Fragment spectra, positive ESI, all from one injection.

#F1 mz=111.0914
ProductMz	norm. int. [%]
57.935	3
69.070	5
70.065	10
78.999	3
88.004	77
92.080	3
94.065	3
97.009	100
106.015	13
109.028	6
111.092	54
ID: Ion formula C6H11N2+; adduct and structure open. A better scan would help confirm this. Some main peaks are unassigned, so the spectrum may be mixed. Retention 877 s.

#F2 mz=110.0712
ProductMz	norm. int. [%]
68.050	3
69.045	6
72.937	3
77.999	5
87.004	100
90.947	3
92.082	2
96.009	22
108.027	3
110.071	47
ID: Ion formula probably C5H8N3+. A better scan would help confirm this. Some main peaks are unassigned, so the spectrum may be mixed. Retention 881 s.

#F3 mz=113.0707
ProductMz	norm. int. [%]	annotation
69.045	46	C3H5N2+
71.060	1
89.002	5
90.001	11
98.007	2
99.006	14
108.011	2
113.071	100	C5H9N2O+ (precursor)
ID: Ion C5H9N2O+, likely [M+H]+ of C5H8N2O; structure open. Estimated probability 0.88. Retention 881 s.
Structure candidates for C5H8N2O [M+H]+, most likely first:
  OCCn1ccnc1: 0.45
  other: 0.55

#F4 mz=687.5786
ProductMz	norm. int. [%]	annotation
56.057	3
72.081	4
86.096	33	C5H12N+
95.085	3
104.107	52	C5H14NO+
184.073	98	C5H15NO4P+
266.284	24	C18H36N+
280.262	6	C18H34NO+
504.513	62	C34H66NO+
615.276	3
628.506	100	C36H71NO5P+
651.247	5
687.578	100	C39H80N2O5P+ (precursor)
ID: Probably SM 34:0;O2, C39H81N2O6P, as [M+H-H2O]+. Estimated probability 0.83. Retention 882 s.

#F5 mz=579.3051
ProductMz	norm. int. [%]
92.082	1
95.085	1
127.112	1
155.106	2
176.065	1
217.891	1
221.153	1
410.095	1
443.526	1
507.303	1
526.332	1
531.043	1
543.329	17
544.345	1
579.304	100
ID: Precursor loses HCl to 543.329. Low-mass fragments fit 155.106 C9H15O2+, 127.112 C8H15O+, 95.085 C7H11+. Retention 884 s.

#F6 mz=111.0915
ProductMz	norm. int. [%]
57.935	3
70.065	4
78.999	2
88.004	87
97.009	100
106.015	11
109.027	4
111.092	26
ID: Ion formula C6H11N2+; adduct and structure open. A better scan would help confirm this. Some main peaks are unassigned, so the spectrum may be mixed. Retention 885 s.

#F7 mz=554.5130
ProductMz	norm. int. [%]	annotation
57.070	4	C4H9+
60.045	37	C2H6NO+
71.085	5	C5H11+
72.044	2	C3H6NO+
81.070	2	C6H9+
92.077	2
92.082	4
95.085	4	C7H11+
102.055	3	C4H8NO2+
104.070	2	C4H10NO2+
109.101	3	C8H13+
116.040	2
134.907	2
151.934	2
242.245	3
250.251	4
256.264	3
262.253	6	C18H32N+
280.263	48	C18H34NO+
298.274	33	C18H36NO2+
316.284	7	C18H38NO3+
348.872	3
399.294	2
502.281	2
518.487	3
536.505	16	C34H66NO3+
554.513	100	C34H68NO4+ (precursor)
ID: Probably Cer 34:1;O3, C34H67NO4, as [M+H]+. Estimated probability 0.72. Retention 887 s.

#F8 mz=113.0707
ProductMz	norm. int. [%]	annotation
51.049	1
58.065	2	C3H8N+
69.045	47	C3H5N2+
70.029	2
70.065	2	C4H8N+
71.061	2	C3H7N2+
72.081	3
81.045	2	C4H5N2+
83.060	2	C4H7N2+
89.002	3
90.001	14
96.080	3
98.007	4
99.006	14
113.071	100	C5H9N2O+ (precursor)
ID: Ion C5H9N2O+, likely [M+H]+ of C5H8N2O; structure open. Estimated probability 0.88. Retention 887 s.
Structure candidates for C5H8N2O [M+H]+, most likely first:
  OCCn1ccnc1: 0.45
  other: 0.55

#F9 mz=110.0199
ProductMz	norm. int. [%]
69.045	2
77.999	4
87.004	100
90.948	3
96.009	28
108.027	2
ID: Reads as magnesium adduct ion (MgC2H4N3O+). Estimated probability 0.92. Retention 888 s.

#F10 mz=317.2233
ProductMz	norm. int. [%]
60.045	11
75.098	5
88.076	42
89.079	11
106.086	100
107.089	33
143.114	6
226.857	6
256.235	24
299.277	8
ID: Low-mass fragments fit 106.086 C4H12NO2+, 88.076 C4H10NO+, 60.045 C2H6NO+. Retention 889 s.

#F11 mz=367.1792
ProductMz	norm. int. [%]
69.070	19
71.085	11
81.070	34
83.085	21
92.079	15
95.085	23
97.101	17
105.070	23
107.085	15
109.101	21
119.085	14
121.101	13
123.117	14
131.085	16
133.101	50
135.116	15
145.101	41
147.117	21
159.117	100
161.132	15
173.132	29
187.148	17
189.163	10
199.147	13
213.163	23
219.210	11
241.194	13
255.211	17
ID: Low-mass fragments fit 173.132 C13H17+, 161.132 C12H17+, 159.117 C12H15+, 147.117 C11H15+, 145.101 C11H13+, 135.116 C10H15+, 133.101 C10H13+, 131.085 C10H11+, 123.117 C9H15+, 121.101 C9H13+, 119.085 C9H11+, 109.101 C8H13+, 107.085 C8H11+, 105.070 C8H9+, 97.101 C7H13+, 95.085 C7H11+, 83.085 C6H11+, 81.070 C6H9+, 71.085 C5H11+, 69.070 C5H9+. Candidate ion formulas, none certain: C25H23N2O+, score 0.43; C21H29NaO2P+, score 0.19. Retention 892 s.

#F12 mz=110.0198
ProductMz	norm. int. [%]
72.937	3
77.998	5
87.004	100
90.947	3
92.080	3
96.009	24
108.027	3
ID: Reads as magnesium adduct ion (MgC2H4N3O+). Estimated probability 0.92. Retention 894 s.

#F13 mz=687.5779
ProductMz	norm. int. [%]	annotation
56.057	3
60.081	3
72.081	4
81.070	4	C6H9+
86.096	30	C5H12N+
92.081	4
95.085	3
104.107	44	C5H14NO+
125.000	2
184.073	87	C5H15NO4P+
266.284	23	C18H36N+
280.264	5	C18H34NO+
462.750	2
504.513	56	C34H66NO+
518.530	2
613.268	3
615.273	3
628.505	96	C36H71NO5P+
628.586	2
651.244	14
687.577	100	C39H80N2O5P+ (precursor)
ID: Probably SM 34:0;O2, C39H81N2O6P, as [M+H-H2O]+. Estimated probability 0.83. Retention 895 s.

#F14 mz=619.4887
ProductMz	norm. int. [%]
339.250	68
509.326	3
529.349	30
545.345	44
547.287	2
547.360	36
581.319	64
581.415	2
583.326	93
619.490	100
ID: Ion formula probably C36H68NaO6+. This ion alone may not settle the call. Retention 897 s.

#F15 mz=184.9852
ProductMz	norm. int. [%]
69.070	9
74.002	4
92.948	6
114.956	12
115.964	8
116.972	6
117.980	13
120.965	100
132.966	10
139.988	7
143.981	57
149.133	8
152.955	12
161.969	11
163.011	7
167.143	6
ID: Likely inorganic or metal-containing ion. Estimated probability 0.80. Retention 897 s.

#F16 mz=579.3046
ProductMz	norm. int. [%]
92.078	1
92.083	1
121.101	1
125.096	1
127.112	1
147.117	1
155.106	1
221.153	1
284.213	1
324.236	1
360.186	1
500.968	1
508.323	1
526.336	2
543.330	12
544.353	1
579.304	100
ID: Precursor loses HCl to 543.330. Low-mass fragments fit 155.106 C9H15O2+, 147.117 C11H15+, 127.112 C8H15O+, 125.096 C8H13O+, 121.101 C9H13+. Retention 898 s.

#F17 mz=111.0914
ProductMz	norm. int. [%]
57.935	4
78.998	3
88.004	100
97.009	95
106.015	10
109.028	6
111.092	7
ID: Ion formula C6H11N2+; adduct and structure open. A better scan would help confirm this. Some main peaks are unassigned, so the spectrum may be mixed. Retention 898 s.

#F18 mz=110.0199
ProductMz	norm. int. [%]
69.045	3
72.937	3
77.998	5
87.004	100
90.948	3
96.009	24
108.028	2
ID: Reads as magnesium adduct ion (MgC2H4N3O+). Estimated probability 0.92. Retention 900 s.

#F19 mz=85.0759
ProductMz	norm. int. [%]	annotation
56.050	4	C3H6N+
57.045	8	C2H5N2+
58.065	15	C3H8N+
68.049	27	C4H6N+
85.076	100	C4H9N2+ (precursor)
ID: Ion C4H9N2+, likely [M+H]+ of C4H8N2; structure open. Estimated probability 0.70. Retention 900 s.
Structure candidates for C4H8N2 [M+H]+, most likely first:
  4-aminobutanenitrile, N#CCCCN: 0.11
  2-methylpropane-1,3-diimine, CC(C=N)C=N: 0.04
  other: 0.85

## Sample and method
Organism: Homo sapiens
Preparation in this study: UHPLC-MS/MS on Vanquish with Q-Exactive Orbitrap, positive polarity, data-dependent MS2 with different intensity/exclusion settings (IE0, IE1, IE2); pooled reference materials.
Sample metadata: material: vaginal fluid; method: LC-MS/MS positive, data-dependent MS2 setting IE2
Title: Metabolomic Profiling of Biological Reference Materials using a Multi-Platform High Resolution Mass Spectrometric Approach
Keywords: Metabolomics, Biofluid
